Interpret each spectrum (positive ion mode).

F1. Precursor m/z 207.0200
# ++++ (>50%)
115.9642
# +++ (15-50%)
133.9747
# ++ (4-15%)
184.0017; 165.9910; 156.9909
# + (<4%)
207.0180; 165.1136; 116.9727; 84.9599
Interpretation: Likely inorganic or metal-containing ion. A better scan would help confirm this. Retention 500 s.

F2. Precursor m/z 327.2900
# ++++ (>50%)
327.2898 [C20H39O3+ (precursor)]; 95.0856 [C7H11+]; 71.0859 [C5H11+]; 57.0704 [C4H9+]
# +++ (15-50%)
271.0974; 263.8904; 235.8964; 123.1170 [C9H15+]; 109.1012 [C8H13+]; 97.1013 [C7H13+]; 85.1014 [C6H13+]; 83.0858 [C6H11+]; 81.0701 [C6H9+]; 71.0495 [C4H7O+]; 69.0702 [C5H9+]; 67.0547 [C5H7+]; 57.0341 [C3H5O+]
# ++ (4-15%)
286.9068; 262.8950; 253.0895; 245.8815; 234.9006; 211.2064 [C14H27O+]; 183.1752 [C12H23O+]; 111.1169 [C8H15+]; 99.0805 [C6H11O+]; 55.0548 [C4H7+]
# + (<4%)
287.0801; 271.2640 [C17H35O2+ loss of C3H4O]; 271.0721; 244.8867; 240.8734; 201.1051; 137.1324; 127.1121; 89.0598
Interpretation: Tentatively the lipid MG 17:0 (C20H40O4, [M+H-H2O]+). Retention 509 s.

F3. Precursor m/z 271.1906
# ++++ (>50%)
127.1118 [C8H15O+]; 71.0495 [C4H7O+]; 57.0704 [C4H9+]
# +++ (15-50%)
271.1902 [C15H27O4+ (precursor)]; 109.1012 [C8H13+]; 71.0859 [C5H11+]
# ++ (4-15%)
194.1926; 173.1332 [C13H17+ loss of C2H10O4]; 133.1013 [C10H13+]; 99.0806 [C6H11O+]; 95.0854 [C7H11+]; 83.0856 [C6H11+]; 81.0702 [C6H9+]; 69.0700 [C5H9+]; 67.0548 [C5H7+]
# + (<4%)
54.9220
Interpretation: Ion formula probably C15H27O4+. Retention 497 s.

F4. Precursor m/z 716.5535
# ++++ (>50%)
89.0598 [C4H9O2+]
# +++ (15-50%)
133.0859 [C6H13O3+]; 71.0858 [C5H11+]; 57.0704 [C4H9+]
# ++ (4-15%)
177.1124 [C8H17O4+]; 117.0914 [C6H13O2+]; 87.0442 [C4H7O2+]; 85.1014 [C6H13+]; 73.0651 [C4H9O+]
# + (<4%)
285.2780; 120.9283; 111.1173; 97.1010; 51.0615
Interpretation: Tentatively CCCCCCCCCCCCCCOCCOCCOCCOCCOCCOCCOCCOCCOCCOCCOCCO or a related isomer (C36H74O12, [M+NH4]+). Class: Organooxygen compounds. Retention 506 s.
Possible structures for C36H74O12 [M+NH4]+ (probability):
  CCCCCCCCCCCCCCOCCOCCOCCOCCOCCOCCOCCOCCOCCOCCOCCO, p=0.57
  none of these, p=0.43

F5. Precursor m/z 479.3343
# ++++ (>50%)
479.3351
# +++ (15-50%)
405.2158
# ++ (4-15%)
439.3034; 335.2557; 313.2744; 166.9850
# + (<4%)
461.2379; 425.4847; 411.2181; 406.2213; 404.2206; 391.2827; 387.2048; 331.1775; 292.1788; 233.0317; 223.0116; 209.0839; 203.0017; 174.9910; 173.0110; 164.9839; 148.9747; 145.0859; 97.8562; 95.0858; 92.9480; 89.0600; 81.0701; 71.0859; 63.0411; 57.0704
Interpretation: By mass alone: 145.0859 C7H13O3+, 95.0858 C7H11+, 89.0600 C4H9O2+, 81.0701 C6H9+, 71.0859 C5H11+, 57.0704 C4H9+. Retention 500 s.

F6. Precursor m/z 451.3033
# ++++ (>50%)
451.3022 [C24H44NaO6+ (precursor)]
# ++ (4-15%)
261.2214 [C18H29O+]; 173.1176 [C9H17O3+]; 99.0807 [C6H11O+]; 81.0701 [C6H9+]; 71.0860 [C5H11+]
# + (<4%)
154.9326; 145.1016 [C11H13+]; 145.0869 [C7H13O3+]; 127.0117; 121.1011 [C9H13+]; 119.0855 [C9H11+]; 115.8680; 107.0855 [C8H11+]; 95.0858 [C7H11+]; 67.0546 [C5H7+]; 57.0704 [C4H9+]
Interpretation: C24H44NaO6+; most likely C24H44O6 as [M+Na]+. No structure assigned. A better scan would help confirm this. Retention 499 s.
Possible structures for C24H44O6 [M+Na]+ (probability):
  Sorbitan monooleate, CCCCCCCCC=CCCCCCCCC(=O)OCC(O)C1OCC(O)C1O, p=0.26
  none of these, p=0.74

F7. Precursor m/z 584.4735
# ++++ (>50%)
133.0860 [C6H13O3+]; 89.0598 [C4H9O2+]
# +++ (15-50%)
177.1123 [C8H17O4+]; 85.1013 [C6H13+]; 71.0859 [C5H11+]; 57.0704 [C4H9+]
# ++ (4-15%)
117.0911 [C6H13O2+]; 97.1012 [C7H13+]; 87.0444 [C4H7O2+]; 73.0652 [C4H9O+]
# + (<4%)
371.2277; 285.2793; 83.0856
Interpretation: Tentatively CCCCCCCCCCCCCCOCCOCCOCCOCCOCCOCCOCCOCCO or a related isomer (C30H62O9, [M+NH4]+). Class: Organooxygen compounds. Retention 509 s.
Possible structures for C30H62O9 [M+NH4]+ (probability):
  CCCCCCCCCCCCCCOCCOCCOCCOCCOCCOCCOCCOCCO, p=0.36
  none of these, p=0.64

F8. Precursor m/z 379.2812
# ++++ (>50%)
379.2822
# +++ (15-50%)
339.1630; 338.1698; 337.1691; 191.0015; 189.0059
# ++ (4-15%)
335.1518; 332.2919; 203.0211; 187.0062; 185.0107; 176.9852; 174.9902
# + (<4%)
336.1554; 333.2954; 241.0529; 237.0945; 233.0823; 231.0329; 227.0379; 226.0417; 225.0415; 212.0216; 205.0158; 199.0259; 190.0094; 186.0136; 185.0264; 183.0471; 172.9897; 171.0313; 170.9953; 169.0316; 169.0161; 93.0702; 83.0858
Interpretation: Ion formula C21H40NaO4+; adduct and structure open. Another ion of the same compound would help confirm this. Retention 509 s.

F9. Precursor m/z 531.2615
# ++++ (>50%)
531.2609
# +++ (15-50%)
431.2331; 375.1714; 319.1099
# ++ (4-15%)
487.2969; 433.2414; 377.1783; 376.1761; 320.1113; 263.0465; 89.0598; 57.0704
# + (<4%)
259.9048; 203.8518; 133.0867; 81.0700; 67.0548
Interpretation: By mass alone: 133.0867 C6H13O3+, 89.0598 C4H9O2+, 81.0700 C6H9+, 67.0548 C5H7+, 57.0704 C4H9+. Commonly read as 89.0598 (polyethylene glycol unit), though other structures fit. Retention 498 s.

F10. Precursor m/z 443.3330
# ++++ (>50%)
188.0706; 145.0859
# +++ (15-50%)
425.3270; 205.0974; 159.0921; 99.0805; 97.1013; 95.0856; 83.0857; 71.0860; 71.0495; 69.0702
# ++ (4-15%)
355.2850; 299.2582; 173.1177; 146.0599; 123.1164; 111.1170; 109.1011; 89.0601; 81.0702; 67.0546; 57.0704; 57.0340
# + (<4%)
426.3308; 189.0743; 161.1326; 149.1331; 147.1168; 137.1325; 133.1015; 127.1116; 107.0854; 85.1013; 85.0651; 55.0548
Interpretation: By mass alone: 173.1177 C9H17O3+, 159.0921 C10H11N2+, 145.0859 C7H13O3+, 111.1170 C8H15+, 109.1011 C8H13+, 99.0805 C6H11O+, 97.1013 C7H13+, 95.0856 C7H11+, 89.0601 C4H9O2+, 83.0857 C6H11+, 81.0702 C6H9+, 71.0860 C5H11+, 71.0495 C4H7O+, 69.0702 C5H9+, 57.0704 C4H9+, 57.0340 C3H5O+. Commonly read as 159.0921 (tryptophan immonium), though other structures fit. Retention 507 s.

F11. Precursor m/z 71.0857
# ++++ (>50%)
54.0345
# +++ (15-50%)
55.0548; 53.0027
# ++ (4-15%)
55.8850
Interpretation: Ion formula C5H11+; adduct and structure open. Possibly formed in the source. Retention 503 s.

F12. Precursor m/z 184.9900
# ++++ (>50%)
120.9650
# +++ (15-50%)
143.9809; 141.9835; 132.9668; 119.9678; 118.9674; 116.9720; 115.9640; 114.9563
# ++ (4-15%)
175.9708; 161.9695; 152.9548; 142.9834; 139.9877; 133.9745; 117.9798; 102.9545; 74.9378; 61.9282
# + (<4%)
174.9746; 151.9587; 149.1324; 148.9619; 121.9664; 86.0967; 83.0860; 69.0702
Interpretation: Likely inorganic or metal-containing ion. Retention 510 s.

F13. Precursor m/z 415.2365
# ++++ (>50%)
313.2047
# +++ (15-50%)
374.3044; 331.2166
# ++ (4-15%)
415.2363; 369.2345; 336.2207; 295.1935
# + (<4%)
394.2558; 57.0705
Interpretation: Ranked ion formulas (unconfirmed): C27H31N2O2+ (score 0.17, explains 73%). Retention 501 s.

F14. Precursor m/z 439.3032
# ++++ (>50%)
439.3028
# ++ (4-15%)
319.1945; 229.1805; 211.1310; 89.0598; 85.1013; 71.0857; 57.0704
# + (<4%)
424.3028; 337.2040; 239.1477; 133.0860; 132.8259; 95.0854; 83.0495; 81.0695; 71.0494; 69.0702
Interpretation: Ranked ion formulas (unconfirmed): C23H44NaO6+ (score 0.16, explains 76%). By mass alone: 133.0860 C6H13O3+, 95.0854 C7H11+, 89.0598 C4H9O2+, 85.1013 C6H13+, 83.0495 C5H7O+, 81.0695 C6H9+, 71.0857 C5H11+, 71.0494 C4H7O+, 69.0702 C5H9+, 57.0704 C4H9+. Commonly read as 133.0860 (polyethylene glycol unit), 89.0598 (polyethylene glycol unit), though other structures fit. Retention 497 s.

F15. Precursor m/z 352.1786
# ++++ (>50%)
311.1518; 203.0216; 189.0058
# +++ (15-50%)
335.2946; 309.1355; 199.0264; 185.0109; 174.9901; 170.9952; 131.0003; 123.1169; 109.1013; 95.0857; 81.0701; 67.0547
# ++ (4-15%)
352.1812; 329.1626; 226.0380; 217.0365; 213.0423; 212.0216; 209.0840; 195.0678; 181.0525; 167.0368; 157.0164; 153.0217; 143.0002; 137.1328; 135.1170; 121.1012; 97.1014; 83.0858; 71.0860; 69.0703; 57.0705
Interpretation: Likely metal adduct ion. A better scan would help confirm this. Retention 498 s.

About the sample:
Sample origin: Escherichia coli
Mass spectrometer: Q Exactive
Preparation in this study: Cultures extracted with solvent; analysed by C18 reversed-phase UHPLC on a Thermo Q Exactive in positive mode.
Study design: Untargeted metabolomics of cheese-associated microbial cultures, including bacterial and fungal isolates grown alone and in co-culture with E. coli strains. The design includes monocultures and pairwise co-cultures plus solvent, wash and standard runs.
Method: C18 RP-UHPLC positive, Q Exactive
Project: cheese cultures - Jan 2018
